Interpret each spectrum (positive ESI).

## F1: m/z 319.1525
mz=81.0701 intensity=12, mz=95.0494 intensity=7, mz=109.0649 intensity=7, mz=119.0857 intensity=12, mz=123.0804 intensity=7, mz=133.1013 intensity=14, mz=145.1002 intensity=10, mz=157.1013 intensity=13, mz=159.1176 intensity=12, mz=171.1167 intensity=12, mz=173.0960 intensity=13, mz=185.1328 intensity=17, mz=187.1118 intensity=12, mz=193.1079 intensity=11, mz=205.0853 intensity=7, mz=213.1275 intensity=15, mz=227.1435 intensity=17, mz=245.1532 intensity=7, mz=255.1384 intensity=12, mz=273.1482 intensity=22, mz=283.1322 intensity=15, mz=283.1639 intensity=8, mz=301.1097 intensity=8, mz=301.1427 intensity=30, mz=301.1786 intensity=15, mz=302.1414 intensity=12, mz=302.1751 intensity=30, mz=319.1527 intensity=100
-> Fragments with one fitting formula: 171.1167 C13H15+, 159.1176 C12H15+, 157.1013 C12H13+, 133.1013 C10H13+, 123.0804 C8H11O+, 119.0857 C9H11+, 109.0649 C7H9O+, 95.0494 C6H7O+, 81.0701 C6H9+. Observed at 6.2 min.

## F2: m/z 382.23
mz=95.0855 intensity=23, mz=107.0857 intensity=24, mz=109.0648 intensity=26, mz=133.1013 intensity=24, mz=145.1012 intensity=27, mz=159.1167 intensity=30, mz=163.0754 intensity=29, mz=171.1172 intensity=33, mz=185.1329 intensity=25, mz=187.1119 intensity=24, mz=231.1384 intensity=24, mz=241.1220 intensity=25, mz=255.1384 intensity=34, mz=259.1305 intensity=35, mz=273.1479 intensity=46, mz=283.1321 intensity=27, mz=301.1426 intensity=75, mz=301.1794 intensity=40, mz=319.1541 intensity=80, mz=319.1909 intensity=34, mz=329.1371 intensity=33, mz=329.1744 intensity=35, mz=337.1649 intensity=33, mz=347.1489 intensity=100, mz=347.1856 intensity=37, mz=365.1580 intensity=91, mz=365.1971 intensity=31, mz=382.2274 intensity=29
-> Fragments with one fitting formula: 171.1172 C13H15+, 159.1167 C12H15+, 145.1012 C11H13+, 133.1013 C10H13+, 109.0648 C7H9O+, 107.0857 C8H11+, 95.0855 C7H11+. Observed at 6.0 min.

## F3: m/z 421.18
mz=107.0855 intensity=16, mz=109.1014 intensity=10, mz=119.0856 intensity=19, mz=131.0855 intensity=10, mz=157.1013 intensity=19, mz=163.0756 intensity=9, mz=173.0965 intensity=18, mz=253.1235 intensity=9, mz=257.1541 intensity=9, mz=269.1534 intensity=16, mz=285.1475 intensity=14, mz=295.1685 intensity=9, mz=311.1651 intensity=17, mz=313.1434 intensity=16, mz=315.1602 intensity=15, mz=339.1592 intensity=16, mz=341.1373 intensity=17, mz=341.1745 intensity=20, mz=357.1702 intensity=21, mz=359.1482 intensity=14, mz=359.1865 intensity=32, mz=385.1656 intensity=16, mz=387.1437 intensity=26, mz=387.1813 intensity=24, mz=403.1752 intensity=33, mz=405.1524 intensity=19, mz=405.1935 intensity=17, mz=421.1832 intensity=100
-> Fragments with one fitting formula: 157.1013 C12H13+, 131.0855 C10H11+, 119.0856 C9H11+, 109.1014 C8H13+, 107.0855 C8H11+. Observed at 6.1 min.

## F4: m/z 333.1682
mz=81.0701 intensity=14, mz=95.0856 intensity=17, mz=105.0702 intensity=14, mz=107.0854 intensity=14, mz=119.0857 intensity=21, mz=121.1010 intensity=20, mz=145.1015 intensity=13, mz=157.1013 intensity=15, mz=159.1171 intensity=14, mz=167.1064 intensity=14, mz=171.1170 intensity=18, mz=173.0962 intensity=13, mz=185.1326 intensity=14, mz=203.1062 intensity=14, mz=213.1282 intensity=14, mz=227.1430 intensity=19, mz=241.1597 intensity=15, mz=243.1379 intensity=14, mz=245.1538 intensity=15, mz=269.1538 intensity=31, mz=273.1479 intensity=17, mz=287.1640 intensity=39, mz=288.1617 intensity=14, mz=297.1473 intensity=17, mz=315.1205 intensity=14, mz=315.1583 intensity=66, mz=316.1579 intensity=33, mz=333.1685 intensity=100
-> Fragments with one fitting formula: 171.1170 C13H15+, 159.1171 C12H15+, 157.1013 C12H13+, 145.1015 C11H13+, 121.1010 C9H13+, 119.0857 C9H11+, 107.0854 C8H11+, 105.0702 C8H9+, 95.0856 C7H11+, 81.0701 C6H9+. Observed at 6.1 min.

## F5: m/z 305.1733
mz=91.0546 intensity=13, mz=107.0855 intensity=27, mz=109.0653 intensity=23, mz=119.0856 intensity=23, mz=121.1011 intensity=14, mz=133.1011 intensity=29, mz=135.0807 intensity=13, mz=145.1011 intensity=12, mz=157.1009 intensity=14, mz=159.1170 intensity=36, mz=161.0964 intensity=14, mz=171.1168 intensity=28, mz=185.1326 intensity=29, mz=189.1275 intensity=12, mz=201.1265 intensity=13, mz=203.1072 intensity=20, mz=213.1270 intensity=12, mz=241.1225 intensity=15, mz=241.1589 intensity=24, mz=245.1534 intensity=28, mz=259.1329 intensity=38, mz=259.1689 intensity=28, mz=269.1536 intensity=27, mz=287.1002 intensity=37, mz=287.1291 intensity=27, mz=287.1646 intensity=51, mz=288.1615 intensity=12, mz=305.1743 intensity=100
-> Fragments with one fitting formula: 171.1168 C13H15+, 159.1170 C12H15+, 157.1009 C12H13+, 145.1011 C11H13+, 135.0807 C9H11O+, 133.1011 C10H13+, 121.1011 C9H13+, 119.0856 C9H11+, 109.0653 C7H9O+, 107.0855 C8H11+, 91.0546 C7H7+. Observed at 6.3 min.

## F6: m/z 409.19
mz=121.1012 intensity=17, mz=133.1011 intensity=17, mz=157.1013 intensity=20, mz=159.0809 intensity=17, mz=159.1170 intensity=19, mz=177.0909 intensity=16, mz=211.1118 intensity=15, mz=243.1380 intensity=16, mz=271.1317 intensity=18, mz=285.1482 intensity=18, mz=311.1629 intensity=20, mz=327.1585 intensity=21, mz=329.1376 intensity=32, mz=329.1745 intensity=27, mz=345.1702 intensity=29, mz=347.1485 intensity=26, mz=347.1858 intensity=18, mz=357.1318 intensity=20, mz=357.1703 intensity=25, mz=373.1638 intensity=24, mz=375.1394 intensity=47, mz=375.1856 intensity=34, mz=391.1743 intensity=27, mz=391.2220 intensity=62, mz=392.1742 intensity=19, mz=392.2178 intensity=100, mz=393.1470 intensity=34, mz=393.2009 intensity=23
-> Fragments with one fitting formula: 159.1170 C12H15+, 157.1013 C12H13+, 133.1011 C10H13+, 121.1012 C9H13+. Observed at 6.1 min.

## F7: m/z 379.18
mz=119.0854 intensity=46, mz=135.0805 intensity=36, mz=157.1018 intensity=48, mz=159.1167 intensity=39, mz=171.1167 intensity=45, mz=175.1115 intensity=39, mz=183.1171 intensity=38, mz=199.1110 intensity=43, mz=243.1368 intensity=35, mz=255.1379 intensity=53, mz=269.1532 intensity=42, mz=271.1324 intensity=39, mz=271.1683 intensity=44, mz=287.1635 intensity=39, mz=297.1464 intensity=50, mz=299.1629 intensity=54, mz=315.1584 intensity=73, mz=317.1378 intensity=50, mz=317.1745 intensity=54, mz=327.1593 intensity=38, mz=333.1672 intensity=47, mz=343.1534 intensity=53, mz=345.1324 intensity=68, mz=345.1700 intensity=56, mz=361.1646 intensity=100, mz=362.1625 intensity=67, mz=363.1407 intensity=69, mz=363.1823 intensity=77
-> Likely calcium adduct ion: CaC16H34NO4Cl+. Observed at 6.0 min.

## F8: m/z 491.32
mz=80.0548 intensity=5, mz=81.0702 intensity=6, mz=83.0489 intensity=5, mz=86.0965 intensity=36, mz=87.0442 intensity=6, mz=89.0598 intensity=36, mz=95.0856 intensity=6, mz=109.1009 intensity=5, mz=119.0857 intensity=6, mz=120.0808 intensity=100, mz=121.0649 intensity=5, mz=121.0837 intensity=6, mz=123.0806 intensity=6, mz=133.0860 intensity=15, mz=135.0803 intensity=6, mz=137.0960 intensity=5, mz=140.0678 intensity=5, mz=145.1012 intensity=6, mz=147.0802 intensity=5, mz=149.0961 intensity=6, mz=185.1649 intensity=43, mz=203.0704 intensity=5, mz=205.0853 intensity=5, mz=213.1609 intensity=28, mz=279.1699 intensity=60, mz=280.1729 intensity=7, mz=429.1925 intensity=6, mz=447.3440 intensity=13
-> Fragments with one fitting formula: 149.0961 C10H13O+, 145.1012 C11H13+, 137.0960 C9H13O+, 135.0803 C9H11O+, 133.0860 C6H13O3+, 123.0806 C8H11O+, 120.0808 C8H10N+, 119.0857 C9H11+, 95.0856 C7H11+, 89.0598 C4H9O2+, 87.0442 C4H7O2+, 86.0965 C5H12N+, 81.0702 C6H9+. Observed at 6.1 min.

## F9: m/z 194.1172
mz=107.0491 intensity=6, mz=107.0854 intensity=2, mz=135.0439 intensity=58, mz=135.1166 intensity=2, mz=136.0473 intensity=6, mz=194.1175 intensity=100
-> Fragments with one fitting formula: 107.0491 C7H7O+. Observed at 6.0 min.

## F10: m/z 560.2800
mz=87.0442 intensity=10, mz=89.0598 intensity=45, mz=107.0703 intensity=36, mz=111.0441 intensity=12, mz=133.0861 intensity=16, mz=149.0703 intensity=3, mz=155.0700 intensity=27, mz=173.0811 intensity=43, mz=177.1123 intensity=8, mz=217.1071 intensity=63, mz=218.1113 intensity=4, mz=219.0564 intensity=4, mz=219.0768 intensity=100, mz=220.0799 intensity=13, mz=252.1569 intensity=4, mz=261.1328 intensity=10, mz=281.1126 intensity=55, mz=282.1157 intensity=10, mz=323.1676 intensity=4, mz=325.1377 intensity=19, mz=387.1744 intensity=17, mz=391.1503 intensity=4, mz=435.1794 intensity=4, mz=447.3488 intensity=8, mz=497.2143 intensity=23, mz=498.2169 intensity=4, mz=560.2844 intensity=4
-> Fragments with one fitting formula: 133.0861 C6H13O3+, 111.0441 C6H7O2+, 107.0703 C4H11O3+, 89.0598 C4H9O2+, 87.0442 C4H7O2+. Observed at 6.3 min.

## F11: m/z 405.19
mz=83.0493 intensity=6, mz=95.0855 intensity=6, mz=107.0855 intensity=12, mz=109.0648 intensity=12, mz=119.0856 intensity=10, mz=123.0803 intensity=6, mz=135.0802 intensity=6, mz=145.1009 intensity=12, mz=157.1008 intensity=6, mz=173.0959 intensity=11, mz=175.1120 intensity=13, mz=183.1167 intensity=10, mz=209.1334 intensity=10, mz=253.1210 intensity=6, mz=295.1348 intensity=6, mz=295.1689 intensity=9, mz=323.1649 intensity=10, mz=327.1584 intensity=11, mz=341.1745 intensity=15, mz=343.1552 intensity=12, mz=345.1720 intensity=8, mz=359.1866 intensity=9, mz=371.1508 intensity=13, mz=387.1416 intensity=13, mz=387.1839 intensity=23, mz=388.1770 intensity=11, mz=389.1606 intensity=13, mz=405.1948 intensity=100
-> Fragments with one fitting formula: 157.1008 C12H13+, 145.1009 C11H13+, 123.0803 C8H11O+, 119.0856 C9H11+, 109.0648 C7H9O+, 107.0855 C8H11+, 95.0855 C7H11+, 83.0493 C5H7O+. Observed at 6.0 min.

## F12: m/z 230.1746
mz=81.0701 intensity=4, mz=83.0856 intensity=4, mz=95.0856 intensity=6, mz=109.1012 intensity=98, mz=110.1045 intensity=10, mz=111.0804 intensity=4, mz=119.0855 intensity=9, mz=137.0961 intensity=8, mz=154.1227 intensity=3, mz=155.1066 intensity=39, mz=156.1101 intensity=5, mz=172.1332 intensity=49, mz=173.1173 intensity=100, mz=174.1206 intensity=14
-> Fragments with one fitting formula: 173.1173 C9H17O3+, 172.1332 C9H18NO2+, 155.1066 C9H15O2+, 109.1012 C8H13+, 95.0856 C7H11+. Observed at 6.1 min.

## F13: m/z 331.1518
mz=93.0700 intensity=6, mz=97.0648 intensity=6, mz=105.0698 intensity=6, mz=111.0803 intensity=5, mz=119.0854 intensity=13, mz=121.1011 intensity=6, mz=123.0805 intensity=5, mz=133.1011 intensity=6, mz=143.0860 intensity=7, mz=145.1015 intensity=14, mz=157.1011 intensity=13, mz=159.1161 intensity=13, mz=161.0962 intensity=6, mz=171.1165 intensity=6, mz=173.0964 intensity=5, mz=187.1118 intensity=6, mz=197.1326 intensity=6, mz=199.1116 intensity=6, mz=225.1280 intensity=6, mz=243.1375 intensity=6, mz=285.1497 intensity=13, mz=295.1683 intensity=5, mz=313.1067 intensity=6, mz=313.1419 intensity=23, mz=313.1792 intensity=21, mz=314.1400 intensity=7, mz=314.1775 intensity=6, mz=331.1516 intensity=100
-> Fragments with one fitting formula: 171.1165 C13H15+, 157.1011 C12H13+, 145.1015 C11H13+, 143.0860 C11H11+, 133.1011 C10H13+, 123.0805 C8H11O+, 121.1011 C9H13+, 119.0854 C9H11+, 111.0803 C7H11O+, 105.0698 C8H9+, 97.0648 C6H9O+, 93.0700 C7H9+. Observed at 6.2 min.

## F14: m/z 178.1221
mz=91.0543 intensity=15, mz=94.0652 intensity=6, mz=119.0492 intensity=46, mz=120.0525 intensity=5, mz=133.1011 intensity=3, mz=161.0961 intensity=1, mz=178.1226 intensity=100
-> Fragments with one fitting formula: 133.1011 C10H13+, 94.0652 C6H8N+, 91.0543 C7H7+. Observed at 6.2 min.

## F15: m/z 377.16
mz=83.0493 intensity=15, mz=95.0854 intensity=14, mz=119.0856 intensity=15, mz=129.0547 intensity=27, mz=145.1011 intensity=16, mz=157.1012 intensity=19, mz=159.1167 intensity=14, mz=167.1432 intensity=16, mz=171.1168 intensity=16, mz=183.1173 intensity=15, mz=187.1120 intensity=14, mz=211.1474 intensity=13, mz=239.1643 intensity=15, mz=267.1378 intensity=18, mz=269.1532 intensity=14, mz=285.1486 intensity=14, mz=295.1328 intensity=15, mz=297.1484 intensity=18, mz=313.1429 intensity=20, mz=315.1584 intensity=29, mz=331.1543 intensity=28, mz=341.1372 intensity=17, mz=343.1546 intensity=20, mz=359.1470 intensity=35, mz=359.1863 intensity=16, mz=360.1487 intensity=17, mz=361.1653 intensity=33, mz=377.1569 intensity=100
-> Fragments with one fitting formula: 171.1168 C13H15+, 167.1432 C11H19O+, 159.1167 C12H15+, 157.1012 C12H13+, 145.1011 C11H13+, 129.0547 C6H9O3+, 119.0856 C9H11+, 95.0854 C7H11+, 83.0493 C5H7O+. Observed at 6.2 min.

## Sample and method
Source given for the study: environmental samples
Mass spectrometer: Q Exactive
Preparation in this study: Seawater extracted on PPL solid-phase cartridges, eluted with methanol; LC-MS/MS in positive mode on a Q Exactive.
Material: seawater dissolved organic matter
Extract: PPL solid-phase extraction
Method: positive mode
Project: Marine DOM Hawaii K-Bay Survey
Accession: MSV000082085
